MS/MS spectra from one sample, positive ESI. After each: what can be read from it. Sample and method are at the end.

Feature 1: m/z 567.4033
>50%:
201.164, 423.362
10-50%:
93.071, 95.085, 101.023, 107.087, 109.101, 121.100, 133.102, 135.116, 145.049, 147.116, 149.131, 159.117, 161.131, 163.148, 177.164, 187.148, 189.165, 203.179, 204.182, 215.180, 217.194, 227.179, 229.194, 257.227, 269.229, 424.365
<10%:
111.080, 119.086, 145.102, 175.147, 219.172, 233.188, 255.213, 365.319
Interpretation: Tentative composition C36H55O5+. RT 464 s.
Possible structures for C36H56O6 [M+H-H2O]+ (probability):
- CC1=C(O)C(=O)CC(OC2CC(C)(C)CC3C4=CCC5C6(C)CCC(O)C(C)(CO)C6CCC5(C)C4(C)CCC23C)O1 (0.14)
- other (0.86)
Annotated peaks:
- 423.362 C30H47O+
- 365.319 C27H41+
- 257.227 C19H29+
- 229.194 C17H25+
- 227.179 C17H23+
- 203.179 C15H23+
- 201.164 C15H21+
- 187.148 C14H19+
- 177.164 C13H21+
- 163.148 C12H19+
- 159.117 C12H15+
- 147.116 C11H15+
- 145.102 C11H13+
- 145.049 C6H9O4+
- 135.116 C10H15+
- 133.102 C10H13+
- 119.086 C9H11+
- 111.080 C7H11O+
- 109.101 C8H13+
- 101.023 C4H5O3+
- 95.085 C7H11+
- 93.071 C7H9+

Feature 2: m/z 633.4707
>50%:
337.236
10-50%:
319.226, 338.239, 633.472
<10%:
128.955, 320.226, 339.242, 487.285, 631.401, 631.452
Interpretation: Ion C36H66NaO7+, likely [M+Na]+ of C36H66O7; structure open. RT 460 s.
Possible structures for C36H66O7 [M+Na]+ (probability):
- CCCCCC=CCC(O)C(O)CCCCCCCC(=O)OC(CCCCCCCC(=O)O)C(O)CC=CCCCCC (in silico) (0.06)
- CCCCCC=CCC(O)C(O)CCCCCCCC(=O)OC(CC=CCCCCC)C(O)CCCCCCCC(=O)O (in silico) (0.03)
- CCCCCCC(O)CC=CCCCCCCC(O)C(=O)OC(CCCCCCC=CCC(O)CCCCCC)C(=O)O (in silico) (0.03)
- other (0.88)
Annotated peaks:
- 633.472 C36H66NaO7+ (precursor)
- 319.226 C20H31O3+

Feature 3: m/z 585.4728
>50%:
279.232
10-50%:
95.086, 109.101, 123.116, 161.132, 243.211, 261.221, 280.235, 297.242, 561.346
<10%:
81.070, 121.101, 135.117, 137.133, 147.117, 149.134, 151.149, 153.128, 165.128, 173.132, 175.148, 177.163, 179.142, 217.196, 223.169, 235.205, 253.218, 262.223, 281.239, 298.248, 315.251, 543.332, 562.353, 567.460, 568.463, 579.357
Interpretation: Tentative composition C34H65O7+. RT 438 s.
Annotated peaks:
- 567.460 C34H63O6+ (H2O lost)
- 297.242 C18H33O3+
- 279.232 C18H31O2+
- 261.221 C18H29O+
- 243.211 C18H27+
- 235.205 C16H27O+
- 223.169 C14H23O2+
- 217.196 C16H25+
- 179.142 C12H19O+
- 177.163 C13H21+
- 175.148 C13H19+
- 173.132 C13H17+
- 165.128 C11H17O+
- 161.132 C12H17+
- 153.128 C10H17O+
- 147.117 C11H15+
- 137.133 C10H17+
- 135.117 C10H15+
- 123.116 C9H15+
- 121.101 C9H13+
- 109.101 C8H13+
- 95.086 C7H11+
- 81.070 C6H9+

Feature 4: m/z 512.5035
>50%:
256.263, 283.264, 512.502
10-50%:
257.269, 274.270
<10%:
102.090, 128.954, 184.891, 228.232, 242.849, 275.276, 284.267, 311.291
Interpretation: Composition C32H66NO3+; not identified further. A better scan would help confirm this. RT 532 s.
Annotated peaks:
- 512.502 C32H66NO3+ (precursor)
- 283.264 C18H35O2+
- 256.263 C16H34NO+
- 228.232 C14H30NO+

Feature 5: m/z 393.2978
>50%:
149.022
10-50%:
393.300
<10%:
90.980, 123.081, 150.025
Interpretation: Tentative composition C22H42NaO4+. RT 541 s.

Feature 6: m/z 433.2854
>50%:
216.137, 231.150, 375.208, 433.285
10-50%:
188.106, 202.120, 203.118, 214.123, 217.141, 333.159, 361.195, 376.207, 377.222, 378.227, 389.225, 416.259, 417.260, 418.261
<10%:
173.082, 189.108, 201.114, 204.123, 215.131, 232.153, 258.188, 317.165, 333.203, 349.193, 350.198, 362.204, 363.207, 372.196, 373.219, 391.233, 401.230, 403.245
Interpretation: Composition C28H37N2O2+; not identified further. Class: Quinolines and derivatives. A better scan would help confirm this. RT 515 s.
Annotated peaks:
- 433.285 C28H37N2O2+ (precursor)
- 418.261 C27H34N2O2+•
- 416.259 C28H34NO2+ (NH3 lost)
- 377.222 C24H29N2O2+ (C4H8 lost)
- 375.208 C24H27N2O2+ (C4H10 lost)
- 363.207 C23H27N2O2+ (C5H10 lost)
- 333.159 C21H21N2O2+
- 317.165 C21H21N2O+
- 231.150 C14H19N2O+
- 214.123 C14H16NO+
- 203.118 C12H15N2O+

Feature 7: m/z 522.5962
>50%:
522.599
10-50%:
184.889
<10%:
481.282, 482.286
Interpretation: Tentative composition C36H76N+. A better scan would help confirm this. RT 558 s.

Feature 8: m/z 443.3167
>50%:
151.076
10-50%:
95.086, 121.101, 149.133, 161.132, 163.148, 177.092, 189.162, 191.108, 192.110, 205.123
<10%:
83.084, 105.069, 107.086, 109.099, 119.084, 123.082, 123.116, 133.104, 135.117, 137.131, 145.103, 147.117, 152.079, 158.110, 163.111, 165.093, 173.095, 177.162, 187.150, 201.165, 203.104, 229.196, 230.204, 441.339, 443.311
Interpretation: [M+H]+ of C28H42O4; a weak lead is COc1cc(C)c2c(c1)CCC(C)(CCC=C(C)CCC=C(C)CCCC(C)C(=O)O)O2 or something close to it. Class: Prenol lipids. RT 461 s.
Possible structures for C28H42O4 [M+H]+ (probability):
- CC(=CCCC1(C)CCc2c(C)c(O)cc(C)c2O1)CCC=C(C)CCCC(C)C(=O)O (0.14)
- CC(=CCCC1(C)CCc2cc(O)c(C)c(C)c2O1)CCC=C(C)CCCC(C)C(=O)O (in silico) (0.10)
- COC(=O)C(C)CCCC(C)=CCCC(C)=CCCC1(C)CCc2cc(O)cc(C)c2O1 (0.08)
- COc1cc(C)c2c(c1)CCC(C)(CCC=C(C)CCC=C(C)CCCC(C)C(=O)O)O2 (0.07)
- other (0.61)
Annotated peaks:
- 443.311 C28H43O4+ (precursor)
- 205.123 C13H17O2+
- 173.095 C12H13O+
- 163.148 C12H19+
- 163.111 C11H15O+
- 161.132 C12H17+
- 151.076 C9H11O2+
- 149.133 C11H17+
- 147.117 C11H15+
- 135.117 C10H15+
- 121.101 C9H13+
- 107.086 C8H11+
- 105.069 C8H9+
- 95.086 C7H11+

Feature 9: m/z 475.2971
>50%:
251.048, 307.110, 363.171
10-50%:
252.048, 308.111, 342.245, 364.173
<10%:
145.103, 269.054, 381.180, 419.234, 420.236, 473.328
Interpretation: Ion C28H44O4P+, likely [M+H]+ of C28H43O4P; structure open. Class: Organic phosphoric acids and derivatives. RT 465 s.
Possible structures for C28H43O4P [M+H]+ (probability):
- bis(2,4-ditert-butylphenyl) hydrogen phosphate, CC(C)(C)c1ccc(OP(=O)(O)Oc2ccc(C(C)(C)C)cc2C(C)(C)C)c(C(C)(C)C)c1 (0.30)
- bis(2,6-ditert-butylphenyl) hydrogen phosphate, CC(C)(C)c1cccc(C(C)(C)C)c1OP(=O)(O)Oc1c(C(C)(C)C)cccc1C(C)(C)C (0.07)
- CC(C)(C)CC(C)(C)c1ccc(OP(=O)(O)Oc2ccc(C(C)(C)CC(C)(C)C)cc2)cc1 (0.04)
- bis(3,5-ditert-butylphenyl) hydrogen phosphate, CC(C)(C)c1cc(OP(=O)(O)Oc2cc(C(C)(C)C)cc(C(C)(C)C)c2)cc(C(C)(C)C)c1 (0.03)
- other (0.56)
Annotated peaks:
- 419.234 C24H36O4P+ (C4H8 lost)
- 363.171 C20H28O4P+
- 307.110 C16H20O4P+
- 251.048 C12H12O4P+

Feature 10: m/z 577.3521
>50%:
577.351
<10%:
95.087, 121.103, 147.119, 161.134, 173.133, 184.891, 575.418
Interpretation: Tentative composition C34H50NaO6+. Another ion of the same compound would help confirm this. RT 517 s.

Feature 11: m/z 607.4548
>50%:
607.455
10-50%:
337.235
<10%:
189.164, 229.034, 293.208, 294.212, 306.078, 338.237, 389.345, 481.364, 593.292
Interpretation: Tentative composition C34H64NaO7+. RT 438 s.
Annotated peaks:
- 607.455 C34H64NaO7+ (precursor)
- 337.235 C18H34NaO4+
- 293.208 C16H30NaO3+

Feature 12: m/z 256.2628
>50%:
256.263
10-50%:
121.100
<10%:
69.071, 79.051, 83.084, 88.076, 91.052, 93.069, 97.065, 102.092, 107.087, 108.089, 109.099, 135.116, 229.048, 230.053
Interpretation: [M+H]+ of C16H33NO; a weak lead is Palmitamide, CCCCCCCCCCCCCCCC(N)=O or something close to it. A better scan would help confirm this. RT 463 s.
Possible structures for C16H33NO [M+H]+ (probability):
- Palmitamide, CCCCCCCCCCCCCCCC(N)=O (0.35)
- other (0.65)
Annotated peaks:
- 256.263 C16H34NO+ (precursor)
- 135.116 C10H15+
- 121.100 C9H13+
- 102.092 C5H12NO+
- 97.065 C6H9O+
- 93.069 C7H9+
- 88.076 C4H10NO+

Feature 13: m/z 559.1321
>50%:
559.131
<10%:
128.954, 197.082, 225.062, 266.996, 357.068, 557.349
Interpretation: Reads as siloxane background ion. A better scan would help confirm this. RT 496 s.

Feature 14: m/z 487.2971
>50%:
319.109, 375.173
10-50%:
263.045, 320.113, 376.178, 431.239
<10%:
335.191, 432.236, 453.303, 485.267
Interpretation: [M+H]+ of C29H43O4P; best candidate, uncertain: CC(C)(C)c1cc2c(c(C(C)(C)C)c1)OP(=O)(O)Oc1c(cc(C(C)(C)C)cc1C(C)(C)C)C2. Class: Organic phosphoric acids and derivatives. RT 452 s.
Possible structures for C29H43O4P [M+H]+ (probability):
- CC(C)(C)c1cc2c(c(C(C)(C)C)c1)OP(=O)(O)Oc1c(cc(C(C)(C)C)cc1C(C)(C)C)C2 (0.58)
- other (0.42)
Annotated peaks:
- 375.173 C21H28O4P+
- 319.109 C17H20O4P+

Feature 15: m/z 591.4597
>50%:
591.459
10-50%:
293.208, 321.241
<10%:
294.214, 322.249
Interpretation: Tentative composition C34H64NaO6+. RT 491 s.
Annotated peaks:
- 591.459 C34H64NaO6+ (precursor)
- 293.208 C16H30NaO3+

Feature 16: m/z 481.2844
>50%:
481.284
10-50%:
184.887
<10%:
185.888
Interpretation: Composition C28H43NaO3P+; not identified further. Another ion of the same compound would help confirm this. RT 549 s.

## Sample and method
Organism or sample type: Mus musculus
Instrument: maXis
Study design: Fecal metabolomics of mice in a study of how CRTAM modulation affects the balance between gut microbiota and the mucosal immune system, at baseline and during enteric Salmonella infection. Fecal samples were collected from individual mice at several days around infection, alongside extraction blanks.
Sample metadata: material: feces; treatment: Salmonella infection; time: day 10; health: healthy; method: C18 reverse phase, positive ESI, Bruker maXis Impact; sex: female; extract: 50% methanol
Project: SEED - Mouse Fecal Samples
MassIVE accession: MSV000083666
